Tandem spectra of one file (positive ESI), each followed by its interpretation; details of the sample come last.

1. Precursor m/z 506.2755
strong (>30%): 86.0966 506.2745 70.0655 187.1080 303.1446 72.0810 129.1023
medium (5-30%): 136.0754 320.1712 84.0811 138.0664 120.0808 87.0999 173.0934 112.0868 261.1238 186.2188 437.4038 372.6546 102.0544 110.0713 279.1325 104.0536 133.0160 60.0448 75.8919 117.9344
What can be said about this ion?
By mass alone: 138.0664 C6H8N3O+, 120.0808 C8H10N+, 112.0868 C5H10N3+, 110.0713 C5H8N3+, 102.0544 C4H8NO2+, 86.0966 C5H12N+, 84.0811 C5H10N+, 72.0810 C4H10N+, 70.0655 C4H8N+, 60.0448 C2H6NO+. Observed at 1.0 min.

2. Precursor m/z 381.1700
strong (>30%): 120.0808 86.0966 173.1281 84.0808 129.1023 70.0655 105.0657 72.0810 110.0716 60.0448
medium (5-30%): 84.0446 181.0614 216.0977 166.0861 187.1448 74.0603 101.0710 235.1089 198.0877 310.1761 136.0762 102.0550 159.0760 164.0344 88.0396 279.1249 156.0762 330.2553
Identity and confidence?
By mass alone: 159.0760 C6H11N2O3+, 136.0762 C8H10NO+, 120.0808 C8H10N+, 110.0716 C5H8N3+, 105.0657 C3H9N2O2+, 102.0550 C4H8NO2+, 101.0710 C4H9N2O+, 88.0396 C3H6NO2+, 86.0966 C5H12N+, 84.0808 C5H10N+, 84.0446 C4H6NO+, 74.0603 C3H8NO+, 72.0810 C4H10N+, 70.0655 C4H8N+, 60.0448 C2H6NO+. Formula candidates: C16H25N6O3S+ 0.11. Observed at 1.0 min.

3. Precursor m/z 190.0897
strong (>30%): 86.0965 [C5H12N+] 173.0636 [C8H13O2S+ (NH3 lost)] 162.0551 144.0842 [C7H14NS+ (CH2O2 lost)]
medium (5-30%): 58.9954 [C2H3S+] 72.0811 [C4H10N+] 67.0545 [C5H7+] 190.0899 [C8H16NO2S+ (precursor)] 76.0219 [C2H6NS+] 86.9899 [C3H3OS+] 105.0004 [C3H5O2S+ (C5H11N lost)] 101.0419 [C5H9S+ (C3H7NO2 lost)] 69.0701 [C5H9+] 84.0808 [C5H10N+] 55.0183 [C3H3O+] 113.0711 127.0578 [C7H11S+ (CH5NO2 lost)] 70.0653 [C4H8N+]
weak (<5%): 74.0604 [C3H8NO+] 155.8044 139.8611 93.9934 55.9410 56.0384
Annotation?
Ion C8H16NO2S+, likely [M+H]+ of C8H15NO2S; structure open. Class: Carboxylic acids and derivatives. Observed at 2.0 min.

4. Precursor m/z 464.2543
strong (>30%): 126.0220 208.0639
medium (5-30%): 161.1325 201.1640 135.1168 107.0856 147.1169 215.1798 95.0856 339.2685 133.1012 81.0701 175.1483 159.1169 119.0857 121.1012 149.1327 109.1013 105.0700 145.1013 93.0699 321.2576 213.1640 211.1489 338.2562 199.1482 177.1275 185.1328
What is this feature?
By mass alone: 161.1325 C12H17+, 159.1169 C12H15+, 149.1327 C11H17+, 147.1169 C11H15+, 145.1013 C11H13+, 135.1168 C10H15+, 133.1012 C10H13+, 121.1012 C9H13+, 119.0857 C9H11+, 109.1013 C8H13+, 107.0856 C8H11+, 105.0700 C8H9+, 95.0856 C7H11+, 93.0699 C7H9+, 81.0701 C6H9+. Observed at 4.5 min.

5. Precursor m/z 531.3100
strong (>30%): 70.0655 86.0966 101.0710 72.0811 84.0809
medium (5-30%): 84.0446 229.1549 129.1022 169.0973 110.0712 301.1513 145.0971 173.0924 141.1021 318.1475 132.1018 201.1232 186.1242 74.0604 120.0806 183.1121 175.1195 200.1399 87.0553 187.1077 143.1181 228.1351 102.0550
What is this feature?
By mass alone: 173.0924 C7H13N2O3+, 169.0973 C8H13N2O2+, 145.0971 C6H13N2O2+, 143.1181 C7H15N2O+, 141.1021 C7H13N2O+, 132.1018 C6H14NO2+, 120.0806 C8H10N+, 110.0712 C5H8N3+, 102.0550 C4H8NO2+, 101.0710 C4H9N2O+, 87.0553 C3H7N2O+, 86.0966 C5H12N+, 84.0809 C5H10N+, 84.0446 C4H6NO+, 74.0604 C3H8NO+, 72.0811 C4H10N+, 70.0655 C4H8N+. Observed at 2.3 min.

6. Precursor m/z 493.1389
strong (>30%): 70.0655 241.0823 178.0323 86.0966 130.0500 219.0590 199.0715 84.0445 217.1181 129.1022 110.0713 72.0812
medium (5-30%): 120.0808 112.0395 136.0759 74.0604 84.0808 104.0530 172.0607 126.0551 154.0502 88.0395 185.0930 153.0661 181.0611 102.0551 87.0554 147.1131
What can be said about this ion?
By mass alone: 172.0607 C7H10NO4+, 154.0502 C7H8NO3+, 153.0661 C7H9N2O2+, 147.1131 C6H15N2O2+, 136.0759 C8H10NO+, 130.0500 C5H8NO3+, 126.0551 C6H8NO2+, 120.0808 C8H10N+, 112.0395 C5H6NO2+, 110.0713 C5H8N3+, 102.0551 C4H8NO2+, 88.0395 C3H6NO2+, 87.0554 C3H7N2O+, 86.0966 C5H12N+, 84.0808 C5H10N+, 84.0445 C4H6NO+, 74.0604 C3H8NO+, 72.0812 C4H10N+, 70.0655 C4H8N+. Formula candidates: C21H25N4O8S+ 0.16. Observed at 2.2 min.

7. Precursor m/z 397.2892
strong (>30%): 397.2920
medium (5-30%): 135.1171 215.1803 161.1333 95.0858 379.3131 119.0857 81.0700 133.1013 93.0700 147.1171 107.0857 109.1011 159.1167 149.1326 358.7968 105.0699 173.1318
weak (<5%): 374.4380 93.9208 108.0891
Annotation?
By mass alone: 159.1167 C12H15+, 149.1326 C11H17+, 147.1171 C11H15+, 135.1171 C10H15+, 133.1013 C10H13+, 119.0857 C9H11+, 109.1011 C8H13+, 107.0857 C8H11+, 105.0699 C8H9+, 95.0858 C7H11+, 93.0700 C7H9+, 81.0700 C6H9+. Observed at 6.5 min.

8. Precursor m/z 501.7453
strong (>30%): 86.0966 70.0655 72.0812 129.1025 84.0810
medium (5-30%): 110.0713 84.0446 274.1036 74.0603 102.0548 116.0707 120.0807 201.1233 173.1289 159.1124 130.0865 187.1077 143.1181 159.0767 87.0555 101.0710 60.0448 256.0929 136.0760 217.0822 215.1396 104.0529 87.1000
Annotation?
By mass alone: 173.1289 C8H17N2O2+, 159.0767 C6H11N2O3+, 143.1181 C7H15N2O+, 136.0760 C8H10NO+, 130.0865 C6H12NO2+, 120.0807 C8H10N+, 116.0707 C5H10NO2+, 110.0713 C5H8N3+, 102.0548 C4H8NO2+, 101.0710 C4H9N2O+, 87.0555 C3H7N2O+, 86.0966 C5H12N+, 84.0810 C5H10N+, 84.0446 C4H6NO+, 74.0603 C3H8NO+, 72.0812 C4H10N+, 70.0655 C4H8N+, 60.0448 C2H6NO+. Observed at 2.4 min.

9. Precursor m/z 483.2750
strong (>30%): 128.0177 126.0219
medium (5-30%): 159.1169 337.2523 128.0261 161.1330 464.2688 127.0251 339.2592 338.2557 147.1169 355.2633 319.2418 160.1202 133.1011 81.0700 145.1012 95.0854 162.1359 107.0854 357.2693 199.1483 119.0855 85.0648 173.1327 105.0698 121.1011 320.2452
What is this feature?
By mass alone: 173.1327 C13H17+, 161.1330 C12H17+, 159.1169 C12H15+, 147.1169 C11H15+, 145.1012 C11H13+, 133.1011 C10H13+, 121.1011 C9H13+, 119.0855 C9H11+, 107.0854 C8H11+, 105.0698 C8H9+, 95.0854 C7H11+, 85.0648 C5H9O+, 81.0700 C6H9+. Observed at 3.7 min.

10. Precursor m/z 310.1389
strong (>30%): 207.1129 [C11H15N2O2+] 120.0808 [C8H10N+] 86.0965 [C5H12N+] 84.0809 [C5H10N+]
medium (5-30%): 70.0653 [C4H8N+] 211.1055 72.0811 [C4H10N+] 84.0444 [C4H6NO+] 129.1022 110.0714 [C5H8N3+] 87.0554 [C3H7N2O+] 130.0865 [C6H12NO2+] 136.0761 [C8H10NO+] 60.0448 [C2H6NO+] 147.1128 [C6H15N2O2+] 74.0602 [C3H8NO+] 162.0914 [C10H12NO+] 166.0868 [C9H12NO2+] 235.1074 [C12H15N2O3+ (C2H5NO2 lost)] 310.1380 [C14H20N3O5+ (precursor)] 102.0552 [C4H8NO2+] 175.1193
weak (<5%): 187.1441 87.0996 56.0500 [C3H6N+] 140.0690 223.1092 117.0656
What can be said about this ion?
Likely Ser-Phe-Gly, NC(CO)C(=O)NC(Cc1ccccc1)C(=O)NCC(=O)O or a close isomer (C14H19N3O5, [M+H]+). Class: Polypeptides. Observed at 0.8 min.
Candidates for C14H19N3O5 [M+H]+, with the chance of each: Ser-Phe-Gly, NC(CO)C(=O)NC(Cc1ccccc1)C(=O)NCC(=O)O, p=0.71; not listed, p=0.29

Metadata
Species: Mus musculus
Mass spectrometer: Q Exactive
Study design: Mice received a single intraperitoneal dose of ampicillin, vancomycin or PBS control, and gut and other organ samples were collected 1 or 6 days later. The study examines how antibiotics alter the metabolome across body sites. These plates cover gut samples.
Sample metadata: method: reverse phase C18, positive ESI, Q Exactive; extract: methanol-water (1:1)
Dataset: ABX 3D Mouse Plates 1-16
Keywords: 3DMouse
